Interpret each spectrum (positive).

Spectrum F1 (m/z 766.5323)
85.102:17.7(C6H13+)  87.045:28.3(C4H7O2+)  89.060:100.0(C4H9O2+)  121.065:14.4(C8H9O+)  125.096:7.8  131.070:10.1(C6H11O3+)  133.086:65.8(C6H13O3+)  147.080:9.5(C10H11O+)  149.096:8.1  165.091:7.8(C10H13O2+)  177.112:19.8(C8H17O4+)  247.205:21.1(C17H27O+)  283.019:8.9  291.231:27.0(C19H31O2+)
Call: [M+NH4]+ of C39H72O13; a weak lead is CCCCCCCCCc1ccc(OCCOCCOCCOCCOCCOCCOCCOCCOCCOCCOCCOCCO)cc1 or something close to it. Confidence 0.52. RT 5.4 min.
Candidates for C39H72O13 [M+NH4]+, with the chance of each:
  CCCCCCCCCc1ccc(OCCOCCOCCOCCOCCOCCOCCOCCOCCOCCOCCOCCO)cc1: 33%
  CCCCCCC(C)(C)c1ccc(OCCOCCOCCOCCOCCOCCOCCOCCOCCOCCOCCOCCO)cc1: 4%
  none of these: 63%

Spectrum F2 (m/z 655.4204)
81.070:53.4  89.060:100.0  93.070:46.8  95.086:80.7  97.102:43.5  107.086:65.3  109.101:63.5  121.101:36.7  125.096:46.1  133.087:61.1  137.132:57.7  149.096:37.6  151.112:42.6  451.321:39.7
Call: Ranked ion formulas (unconfirmed): C39H59O8+, score 0.60. If right, neutral C39H58O8, [M+H]+. If C39H59O8+: main product ions: 451.321 C30H43O3+, 151.112 C10H15O+, 137.132 C10H17+, 109.101 C8H13+, 107.086 C8H11+, 97.102 C7H13+, 95.086 C7H11+, 93.070 C7H9+, 81.070 C6H9+. RT 5.4 min.

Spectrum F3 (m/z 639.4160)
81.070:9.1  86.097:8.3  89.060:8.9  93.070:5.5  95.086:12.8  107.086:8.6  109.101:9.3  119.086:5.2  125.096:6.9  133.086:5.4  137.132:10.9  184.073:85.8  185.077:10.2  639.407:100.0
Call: By mass alone: 137.132 C10H17+, 119.086 C9H11+, 109.101 C8H13+, 107.086 C8H11+, 95.086 C7H11+, 93.070 C7H9+, 89.060 C4H9O2+, 86.097 C5H12N+, 81.070 C6H9+. RT 5.4 min.

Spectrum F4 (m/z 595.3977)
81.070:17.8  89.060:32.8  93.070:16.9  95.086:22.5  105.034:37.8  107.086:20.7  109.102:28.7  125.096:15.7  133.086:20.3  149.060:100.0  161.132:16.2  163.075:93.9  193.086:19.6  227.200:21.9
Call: By mass alone: 161.132 C12H17+, 133.086 C6H13O3+, 109.102 C8H13+, 107.086 C8H11+, 95.086 C7H11+, 93.070 C7H9+, 89.060 C4H9O2+, 81.070 C6H9+. RT 5.4 min.

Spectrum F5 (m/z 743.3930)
81.070:12.3(C6H9+)  83.086:15.6(C6H11+)  85.102:8.7(C6H13+)  95.086:15.9(C7H11+)  97.102:36.6(C7H13+)  107.086:10.7(C8H11+)  109.101:10.9(C8H13+)  125.096:47.0  171.101:8.4(C9H15O3+)  189.112:38.7(C9H17O4+)  227.128:25.8(C12H19O4+)  313.273:7.2(C19H37O3+)  483.368:100.0(C28H51O6+)  484.371:37.3
Call: Tentatively the lipid PI 25:1;O2 (C34H63O15P, [M+H]+). A better scan would help confirm this. Confidence 0.57. RT 5.4 min.

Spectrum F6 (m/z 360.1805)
105.034:43.7(C7H5O+)  163.075:100.0(C10H11O2+)  164.079:13.1
Call: [M+NH4]+ of C20H22O5; best candidate, uncertain: Di(propylene glycol) dibenzoate, CC(COCC(C)OC(=O)c1ccccc1)OC(=O)c1ccccc1. Class: Benzene and substituted derivatives. Confidence 0.63. RT 5.4 min.
Candidates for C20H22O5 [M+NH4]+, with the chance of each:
  Di(propylene glycol) dibenzoate, CC(COCC(C)OC(=O)c1ccccc1)OC(=O)c1ccccc1: 63%
  2-(2-benzoyloxypropoxy)propyl benzoate, CC(COC(=O)c1ccccc1)OCC(C)OC(=O)c1ccccc1: 14%
  2-(1-benzoyloxypropan-2-yloxy)propyl benzoate, CC(COC(=O)c1ccccc1)OC(C)COC(=O)c1ccccc1: 6%
  3-(3-benzoyloxypropoxy)propyl benzoate, O=C(OCCCOCCCOC(=O)c1ccccc1)c1ccccc1: 4%
  none of these: 13%

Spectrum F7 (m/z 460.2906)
81.070:6.6(C6H9+)  85.102:17.1(C6H13+)  87.045:4.9(C4H7O2+)  89.060:100.0(C4H9O2+)  95.086:6.8(C7H11+)  97.102:6.0(C7H13+)  107.071:5.2(C4H11O3+)  107.086:5.7(C8H11+)  109.101:5.3(C8H13+)  133.086:49.4(C6H13O3+)  177.112:15.0(C8H17O4+)  195.123:32.8(C8H19O5+)  363.310:83.4  364.314:21.3
Call: Best ion formula, uncertain: C23H42NO8+. A better scan would help confirm this. Confidence 0.69. RT 5.4 min.

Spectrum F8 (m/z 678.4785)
85.102:21.1(C6H13+)  87.045:21.8(C4H7O2+)  89.060:100.0(C4H9O2+)  121.065:17.3(C8H9O+)  131.070:9.5(C6H11O3+)  133.086:71.3(C6H13O3+)  147.080:10.8(C10H11O+)  149.096:9.1  165.091:11.0(C10H13O2+)  177.112:20.3(C8H17O4+)  184.073:26.8(C9H12O4+•)  247.205:19.0(C17H27O+)  291.231:28.0(C19H31O2+)  661.452:8.8(C35H65O11+ loss of NH3)
Call: [M+NH4]+ of C35H64O11; a weak lead is CCCCCCCCCc1ccc(OCCOCCOCCOCCOCCOCCOCCOCCOCCOCCO)cc1 or something close to it. Confidence 0.52. RT 5.4 min.
Candidates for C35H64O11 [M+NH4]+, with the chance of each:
  CCCCCCCCCc1ccc(OCCOCCOCCOCCOCCOCCOCCOCCOCCOCCO)cc1: 17%
  CCCCCCC(C)(C)c1ccc(OCCOCCOCCOCCOCCOCCOCCOCCOCCOCCO)cc1: 14%
  CC(C)CC(C)CC(C)c1ccc(OCCOCCOCCOCCOCCOCCOCCOCCOCCOCCO)cc1: 6%
  none of these: 63%

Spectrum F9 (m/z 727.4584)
81.070:9.6(C6H9+)  83.086:8.9(C6H11+)  89.060:18.7(C4H9O2+)  93.070:7.5(C7H9+)  95.086:10.9(C7H11+)  97.102:10.8(C7H13+)  107.086:11.0(C8H11+)  109.101:12.3(C8H13+)  125.096:15.4  133.086:11.2(C6H13O3+)  189.112:9.1(C9H17O4+)  227.127:16.9(C12H19O4+)  293.211:7.5(C18H29O3+)  727.460:100.0(precursor)
Call: Ion C37H68NaO12+, likely [M+Na]+ of C37H68O12; structure open. Another ion of the same compound would help confirm this. Confidence 0.71. RT 5.4 min.

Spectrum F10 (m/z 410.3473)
81.070:27.2(C6H9+)  83.086:13.0(C6H11+)  85.102:27.8(C6H13+)  89.060:100.0  93.070:12.7(C7H9+)  95.086:27.7(C7H11+)  97.102:12.2(C7H13+)  107.086:15.5(C8H11+)  109.101:19.0(C8H13+)  121.101:13.7  133.086:53.8  177.112:13.1  239.149:20.6(C10H23O6+)  393.326:12.7
Call: [M+NH4]+ of C21H44O6; a weak lead is 2-[2-[2-[2-(2-undecoxyethoxy)ethoxy]ethoxy]ethoxy]ethanol, CCCCCCCCCCCOCCOCCOCCOCCOCCO or something close to it. Class: Organooxygen compounds. Confidence 0.51. RT 5.4 min.
Candidates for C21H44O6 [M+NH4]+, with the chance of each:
  2-[2-[2-[2-(2-undecoxyethoxy)ethoxy]ethoxy]ethoxy]ethanol, CCCCCCCCCCCOCCOCCOCCOCCOCCO: 41%
  none of these: 59%

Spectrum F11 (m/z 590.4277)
85.102:19.9(C6H13+)  87.045:13.4(C4H7O2+)  89.060:100.0  121.065:21.9(C8H9O+)  133.086:75.3  147.080:9.9(C10H11O+)  165.091:17.0(C10H13O2+)  177.112:22.1  247.205:20.7(C17H27O+)  291.231:30.8(C19H31O2+)  292.235:7.1  447.262:6.9  495.389:7.4(C26H55O8+ loss of C5H5NO)  573.399:13.8(C31H57O9+ loss of NH3)
Call: [M+NH4]+ of C31H56O9; a weak lead is CCCCCCCCCc1ccc(OCCOCCOCCOCCOCCOCCOCCOCCO)cc1 or something close to it. Class: Phenol ethers. Confidence 0.52. RT 5.4 min.
Candidates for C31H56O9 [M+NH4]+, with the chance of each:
  CCCCCCCCCc1ccc(OCCOCCOCCOCCOCCOCCOCCOCCO)cc1: 30%
  CCCCCCC(C)(C)c1ccc(OCCOCCOCCOCCOCCOCCOCCOCCO)cc1: 20%
  none of these: 50%

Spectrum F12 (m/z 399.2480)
81.070:17.2(C6H9+)  83.086:30.6(C6H11+)  95.086:19.0(C7H11+)  98.985:14.6(H4O4P+)  101.096:34.7(C6H13O+)  105.034:21.2(C7H5O+)  109.101:19.0(C8H13+)  111.044:14.9(C6H7O2+)  143.010:14.2(C2H8O5P+)  163.075:37.4(C10H11O2+)  169.013:17.4  187.024:19.3  199.073:100.0(C6H16O5P+)  299.162:36.9(C12H28O6P+)
Call: [M+H]+ of C18H39O7P; best candidate, uncertain: Tri(butoxyethyl)phosphate, CCCCOCCOP(=O)(OCCOCCCC)OCCOCCCC. A better scan would help confirm this. Confidence 0.51. RT 5.4 min.
Candidates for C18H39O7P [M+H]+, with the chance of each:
  Tri(butoxyethyl)phosphate, CCCCOCCOP(=O)(OCCOCCCC)OCCOCCCC: 51%
  tris[1-(2-methylpropoxy)ethyl] phosphate, CC(C)COC(C)OP(=O)(OC(C)OCC(C)C)OC(C)OCC(C)C: 7%
  tris(3-hydroxyhexyl) phosphate, CCCC(O)CCOP(=O)(OCCC(O)CCC)OCCC(O)CCC: 3%
  none of these: 39%

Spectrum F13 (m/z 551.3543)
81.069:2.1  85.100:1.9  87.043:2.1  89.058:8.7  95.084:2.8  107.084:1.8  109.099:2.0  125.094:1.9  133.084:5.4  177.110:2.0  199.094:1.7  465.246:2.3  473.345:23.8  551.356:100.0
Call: Best ion formula, uncertain: C29H52NaO8+. RT 5.4 min.

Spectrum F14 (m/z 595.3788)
81.070:4.4(C6H9+)  89.060:15.0  95.086:6.0(C7H11+)  105.034:26.7(C7H5O+)  107.086:4.9(C8H11+)  109.101:5.7(C8H13+)  133.086:9.9  149.060:60.7(C9H9O2+)  150.063:4.9  163.075:66.1(C10H11O2+)  164.079:6.0  193.086:14.2(C11H13O3+)  517.371:43.5  595.381:100.0(precursor)
Call: Best ion formula, uncertain: C31H56NaO9+. A better scan would help confirm this. Confidence 0.66. RT 5.5 min.
Candidates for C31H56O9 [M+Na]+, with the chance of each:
  CCCCCCC(C)(C)c1ccc(OCCOCCOCCOCCOCCOCCOCCOCCO)cc1: 12%
  none of these: 88%

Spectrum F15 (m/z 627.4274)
81.070:60.5(C6H9+)  83.086:36.6(C6H11+)  89.060:48.5  93.070:38.6(C7H9+)  95.086:100.0(C7H11+)  107.086:69.6(C8H11+)  109.101:76.1(C8H13+)  119.086:31.2(C9H11+)  121.101:41.0  137.132:93.2(C10H17+)  155.143:50.7(C10H19O+)  229.159:33.3(C16H21O+)  435.325:32.8(C30H43O2+)  609.416:45.2(C38H57O6+ loss of H2O)
Call: Best ion formula, uncertain: C38H59O7+. Confidence 0.85. RT 5.5 min.

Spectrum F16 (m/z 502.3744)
85.102:23.3(C6H13+)  89.060:100.0  121.065:45.3(C8H9O+)  133.086:64.6  147.080:10.0(C10H11O+)  165.091:34.7(C10H13O2+)  177.112:18.7  209.117:12.5(C12H17O3+)  247.205:17.6(C17H27O+)  291.231:28.8  359.206:37.6(C18H31O7+)  407.337:14.7(C22H47O6+ loss of C5H5NO)  485.347:23.4(C27H49O7+ loss of NH3)  486.350:9.9
Call: [M+NH4]+ of C27H48O7; a weak lead is CCCCCCCCCc1ccc(OCCOCCOCCOCCOCCOCCO)cc1 or something close to it. Class: Benzene and substituted derivatives. Confidence 0.51. RT 5.5 min.
Candidates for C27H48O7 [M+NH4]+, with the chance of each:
  CCCCCCC(C)(C)c1ccc(OCCOCCOCCOCCOCCOCCO)cc1: 21%
  CCCCCCCCCc1ccc(OCCOCCOCCOCCOCCOCCO)cc1: 14%
  none of these: 65%

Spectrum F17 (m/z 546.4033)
85.102:19.2(C6H13+)  89.060:100.0  95.086:10.3(C7H11+)  121.065:25.7(C8H9O+)  125.096:9.5  133.086:65.0  165.091:18.5(C10H13O2+)  177.112:18.3  227.127:12.2(C12H19O4+)  247.205:15.6(C17H27O+)  291.231:19.1(C19H31O2+)  403.232:11.6(C20H35O8+)  451.362:18.7(C24H51O7+ loss of C5H5NO)  529.373:12.6(C29H53O8+ loss of NH3)
Call: [M+NH4]+ of C29H52O8; a weak lead is CCCCCCCCCc1ccc(OCCOCCOCCOCCOCCOCCOCCO)cc1 or something close to it. Class: Benzene and substituted derivatives. Confidence 0.52. RT 5.5 min.
Candidates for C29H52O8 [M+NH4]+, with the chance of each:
  CCCCCCCCCc1ccc(OCCOCCOCCOCCOCCOCCOCCO)cc1: 22%
  CCCCCCC(C)(C)c1ccc(OCCOCCOCCOCCOCCOCCOCCO)cc1: 18%
  none of these: 60%

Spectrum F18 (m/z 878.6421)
85.102:22.8(C6H13+)  87.045:21.5(C4H7O2+)  89.060:100.0(C4H9O2+)  90.063:4.6  117.091:14.5(C6H13O2+)  131.070:5.4(C6H11O3+)  133.086:63.8(C6H13O3+)  134.089:4.0  175.097:4.0(C8H15O4+)  177.112:20.5(C8H17O4+)
Call: Ion C43H92NO16+, likely [M+NH4]+ of C43H88O16; structure open. Confidence 0.71. RT 5.5 min.
Candidates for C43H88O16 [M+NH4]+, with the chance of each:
  CCCCCCCCCCCCCOCCOCCOCCOCCOCCOCCOCCOCCOCCOCCOCCOCCOCCOCCOCCO: 36%
  CC(C)CCCCCCCCCCOCCOCCOCCOCCOCCOCCOCCOCCOCCOCCOCCOCCOCCOCCOCCO: 7%
  none of these: 57%

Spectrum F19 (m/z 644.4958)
83.086:4.4(C6H11+)  85.102:18.3(C6H13+)  87.045:7.9(C4H7O2+)  89.060:100.0(C4H9O2+)  90.064:5.2  97.102:6.4(C7H13+)  117.091:8.9(C6H13O2+)  133.086:55.7(C6H13O3+)  134.089:4.5  177.112:19.4(C8H17O4+)  257.247:7.2(C16H33O2+)  301.274:4.5(C18H37O3+)  627.471:4.5(C32H67O11+ loss of NH3)
Call: [M+NH4]+ of C32H66O11; a weak lead is CCCCCCCCCCCCOCCOCCOCCOCCOCCOCCOCCOCCOCCOCCO or something close to it. Confidence 0.65. RT 5.5 min.
Candidates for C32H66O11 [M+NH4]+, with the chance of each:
  CCCCCCCCCCCCOCCOCCOCCOCCOCCOCCOCCOCCOCCOCCO: 65%
  CC(C)CC(C)CC(CC(C)C)OCCOCCOCCOCCOCCOCCOCCOCCOCCOCCO: 3%
  none of these: 32%

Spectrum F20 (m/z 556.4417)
85.102:18.3(C6H13+)  87.045:5.0(C4H7O2+)  89.060:100.0(C4H9O2+)  90.063:4.8  97.102:5.0(C7H13+)  117.091:5.5(C6H13O2+)  133.086:54.4(C6H13O3+)  134.089:4.4  177.112:17.9(C8H17O4+)  257.247:7.4(C16H33O2+)  371.227:4.7(C16H35O9+)  539.415:7.6(C28H59O9+ loss of NH3)
Call: [M+NH4]+ of C28H58O9; a weak lead is Octaethylene glycol monododecyl ether, CCCCCCCCCCCCOCCOCCOCCOCCOCCOCCOCCOCCO or something close to it. Confidence 0.58. RT 5.5 min.
Candidates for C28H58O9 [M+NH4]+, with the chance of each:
  Octaethylene glycol monododecyl ether, CCCCCCCCCCCCOCCOCCOCCOCCOCCOCCOCCOCCO: 58%
  none of these: 42%

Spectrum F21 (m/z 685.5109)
85.102:25.7(C6H13+)  87.045:11.2(C4H7O2+)  89.060:100.0(C4H9O2+)  90.063:4.6  97.102:5.7(C7H13+)  117.091:9.1(C6H13O2+)  125.096:4.3  133.086:58.4(C6H13O3+)  177.112:15.1(C8H17O4+)  227.127:5.1(C12H19O4+)
Call: The ion is C35H73O12+. Class: Organooxygen compounds. A better scan would help confirm this. Confidence 0.95. RT 5.5 min.

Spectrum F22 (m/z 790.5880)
85.102:21.8(C6H13+)  87.045:14.5(C4H7O2+)  89.060:100.0(C4H9O2+)  90.063:4.6  117.091:11.1(C6H13O2+)  131.070:4.5(C6H11O3+)  133.086:61.4(C6H13O3+)  134.089:4.4  177.112:20.2(C8H17O4+)  183.211:4.5(C13H27+)  221.138:4.1(C10H21O5+)
Call: Ion C39H84NO14+, likely [M+NH4]+ of C39H80O14; structure open. Confidence 0.84. RT 5.5 min.
Candidates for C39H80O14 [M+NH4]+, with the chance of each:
  CCCCCCCCCCCCCOCCOCCOCCOCCOCCOCCOCCOCCOCCOCCOCCOCCOCCO: 45%
  CC(C)CCCCCCCCCCOCCOCCOCCOCCOCCOCCOCCOCCOCCOCCOCCOCCOCCO: 5%
  none of these: 50%

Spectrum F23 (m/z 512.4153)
85.102:18.4(C6H13+)  89.060:100.0(C4H9O2+)  90.063:4.6  97.102:5.1(C7H13+)  117.091:5.5(C6H13O2+)  133.086:53.4(C6H13O3+)  177.112:16.6(C8H17O4+)  257.247:6.4(C16H33O2+)  301.273:4.3  327.201:6.7(C14H31O8+)  495.389:11.0(C26H55O8+ loss of NH3)  496.392:4.3
Call: [M+NH4]+ of C26H54O8; probably Dodecylheptaglycol, CCCCCCCCCCCCOCCOCCOCCOCCOCCOCCOCCO or a near isomer. Class: Organooxygen compounds. Confidence 0.70. RT 5.5 min.
Candidates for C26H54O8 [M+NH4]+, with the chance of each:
  Dodecylheptaglycol, CCCCCCCCCCCCOCCOCCOCCOCCOCCOCCOCCO: 70%
  none of these: 30%

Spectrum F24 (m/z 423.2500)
89.060:4.7(C4H9O2+)  152.995:21.4(C3H6O5P+)  162.979:21.6(C4H4O5P+)  180.989:100.0(C4H6O6P+)  181.993:5.3  199.000:4.7(C4H8O7P+)  237.052:12.3(C8H14O6P+)
Call: [M+H]+ of C20H39O7P, probably dibutyl 2-dibutoxyphosphorylbutanedioate, CCCCOC(=O)CC(C(=O)OCCCC)P(=O)(OCCCC)OCCCC. Confidence 0.75. RT 5.5 min.
Candidates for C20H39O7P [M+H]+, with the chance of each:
  dibutyl 2-dibutoxyphosphorylbutanedioate, CCCCOC(=O)CC(C(=O)OCCCC)P(=O)(OCCCC)OCCCC: 75%
  none of these: 25%

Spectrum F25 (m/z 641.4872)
81.070:7.3(C6H9+)  85.102:23.8(C6H13+)  87.045:10.2(C4H7O2+)  89.060:100.0(C4H9O2+)  95.086:13.0(C7H11+)  107.086:6.8(C8H11+)  109.101:8.5(C8H13+)  117.091:8.9(C6H13O2+)  133.086:58.3(C6H13O3+)  137.132:17.4(C10H17+)  155.143:6.7(C10H19O+)  177.112:14.7(C8H17O4+)  435.326:6.7  623.429:6.5
Call: Ion C33H69O11+, likely [M+H]+ of C33H68O11; structure open. A better scan would help confirm this. Confidence 0.73. RT 5.5 min.
Candidates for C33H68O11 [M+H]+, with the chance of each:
  C13-Alcohol-10-ethoxylate, CCCCCCCCCCCCCOCCOCCOCCOCCOCCOCCOCCOCCOCCOCCO: 24%
  none of these: 76%

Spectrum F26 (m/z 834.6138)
85.102:21.3(C6H13+)  87.045:15.6(C4H7O2+)  89.060:100.0(C4H9O2+)  90.063:4.3  117.091:11.5(C6H13O2+)  131.070:4.8(C6H11O3+)  133.086:61.0(C6H13O3+)  134.089:4.1  177.112:21.3(C8H17O4+)  183.210:4.0(C13H27+)  221.138:4.1(C10H21O5+)
Call: [M+NH4]+ of C41H84O15; a weak lead is CCCCCCCCCCCCCOCCOCCOCCOCCOCCOCCOCCOCCOCCOCCOCCOCCOCCOCCO or something close to it. Confidence 0.51. RT 5.6 min.
Candidates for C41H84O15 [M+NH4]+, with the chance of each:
  CCCCCCCCCCCCCOCCOCCOCCOCCOCCOCCOCCOCCOCCOCCOCCOCCOCCOCCO: 37%
  CC(C)CCCCCCCCCCOCCOCCOCCOCCOCCOCCOCCOCCOCCOCCOCCOCCOCCOCCO: 5%
  none of these: 58%

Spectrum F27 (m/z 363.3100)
85.102:18.0(C6H13+)  89.060:100.0  90.063:4.7  107.071:5.9(C4H11O3+)  133.086:35.5  151.096:5.1(C6H15O4+)  177.112:6.3  195.123:17.2(C8H19O5+)  363.309:5.3(precursor)
Call: [M+H]+ of C20H42O5; a weak lead is 3,6,9,12-Tetraoxatetracosan-1-ol, CCCCCCCCCCCCOCCOCCOCCOCCO or something close to it. Class: Organooxygen compounds. Confidence 0.57. RT 5.6 min.
Candidates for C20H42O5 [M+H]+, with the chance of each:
  3,6,9,12-Tetraoxatetracosan-1-ol, CCCCCCCCCCCCOCCOCCOCCOCCO: 30%
  2-[2-[2-[2-(3-methylundecoxy)ethoxy]ethoxy]ethoxy]ethanol, CCCCCCCCC(C)CCOCCOCCOCCOCCO: 3%
  none of these: 67%

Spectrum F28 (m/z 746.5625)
85.102:20.6(C6H13+)  87.045:12.5(C4H7O2+)  89.060:100.0(C4H9O2+)  90.063:4.1  117.091:9.9(C6H13O2+)  131.070:4.0(C6H11O3+)  133.086:64.5(C6H13O3+)  177.112:20.0(C8H17O4+)  221.138:4.3(C10H21O5+)
Call: [M+NH4]+ of C37H76O13; a weak lead is CCCCCCCCCCCCCOCCOCCOCCOCCOCCOCCOCCOCCOCCOCCOCCOCCO or something close to it. Confidence 0.51. RT 5.6 min.
Candidates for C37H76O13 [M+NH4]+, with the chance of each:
  CCCCCCCCCCCCCOCCOCCOCCOCCOCCOCCOCCOCCOCCOCCOCCOCCO: 37%
  CC(C)CCCCCCCCCCOCCOCCOCCOCCOCCOCCOCCOCCOCCOCCOCCOCCO: 4%
  none of these: 59%

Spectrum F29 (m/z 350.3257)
85.102:37.7(C6H13+)  89.060:81.9  90.063:4.0  99.117:4.1(C7H15+)  107.071:5.0(C4H11O3+)  133.086:23.3  151.096:100.0(C6H15O4+)  152.100:8.5  333.300:17.7(C19H41O4+ loss of NH3)  334.304:5.1
Call: [M+NH4]+ of C19H40O4; a weak lead is 2-[2-(2-tridecoxyethoxy)ethoxy]ethanol, CCCCCCCCCCCCCOCCOCCOCCO or something close to it. Class: Organooxygen compounds. Confidence 0.56. RT 5.6 min.
Candidates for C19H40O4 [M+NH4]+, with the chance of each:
  2-[2-(2-tridecoxyethoxy)ethoxy]ethanol, CCCCCCCCCCCCCOCCOCCOCCO: 56%
  2-[2-[2-(11-methyldodecoxy)ethoxy]ethoxy]ethanol, CC(C)CCCCCCCCCCOCCOCCOCCO: 7%
  none of these: 37%

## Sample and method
Listed for the study as a whole: Homo sapiens, environmental samples
MS platform: Orbitrap (Q-Exactive)
Study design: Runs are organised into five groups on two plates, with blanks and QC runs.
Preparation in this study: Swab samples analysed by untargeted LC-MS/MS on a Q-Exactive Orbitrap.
Material: swab
